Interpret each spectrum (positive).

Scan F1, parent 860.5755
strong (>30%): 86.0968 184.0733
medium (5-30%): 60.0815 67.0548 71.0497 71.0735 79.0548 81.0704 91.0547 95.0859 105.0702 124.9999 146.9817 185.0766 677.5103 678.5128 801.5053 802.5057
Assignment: Neutral losses: C3H9N to 801.5053. Low-mass fragments fit 105.0702 C8H9+, 95.0859 C7H11+, 91.0547 C7H7+, 86.0968 C5H12N+, 81.0704 C6H9+, 79.0548 C6H7+, 71.0497 C4H7O+, 67.0548 C5H7+, 60.0815 C3H10N+. Formula: undetermined. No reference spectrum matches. Retention 3.4 min.

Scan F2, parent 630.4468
strong (>30%): 104.1072 [C5H14NO+]
medium (5-30%): 57.0706 [C4H9+] 60.0815 [C3H10N+] 86.0968 [C5H12N+] 146.9816 [C2H5NaO4P+] 264.2680 571.3726 [C29H57NaO7P+ loss of C3H9N] 572.3766 630.4456 [C32H66NNaO7P+ (precursor)]
weak (<5%): 71.0735 71.0861 [C5H11+] 105.1105
Assignment: Tentatively the lipid LPC 24:0 (C32H66NO7P, [M+Na]+). Confidence 0.53. Retention 3.5 min.

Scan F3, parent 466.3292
strong (>30%): 67.0548 [C5H7+] 69.0705 [C5H9+] 84.0812 [C5H10N+] 98.9845 [H4O4P+] 155.0102 [C3H8O5P+] 183.0417 [C5H12O5P+] 294.3148 [C20H40N+] 312.3252 [C20H42NO+] 339.2886 [C21H39O3+] 466.3284 [C23H49NO6P+ (precursor)]
medium (5-30%): 55.0549 [C4H7+] 57.0706 [C4H9+] 81.0703 [C6H9+] 83.0860 [C6H11+] 95.0859 [C7H11+] 112.9999 [CH6O4P+] 184.0733 [C5H15NO4P+] 448.3185 [C23H47NO5P+ loss of H2O]
Assignment: Likely the lipid LPE O-18:1 (C23H48NO6P, [M+H]+). Confidence 0.87. Retention 3.5 min.

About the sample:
Organism: Mus musculus
MS platform: Q Exactive Plus
Study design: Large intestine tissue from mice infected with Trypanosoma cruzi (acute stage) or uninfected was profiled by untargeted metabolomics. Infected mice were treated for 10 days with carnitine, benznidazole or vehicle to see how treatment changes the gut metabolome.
Sample metadata: intestine segment position: A; health: uninfected; time: 10 days of treatment; material: large intestine tissue; treatment: none (uninfected)
Dataset: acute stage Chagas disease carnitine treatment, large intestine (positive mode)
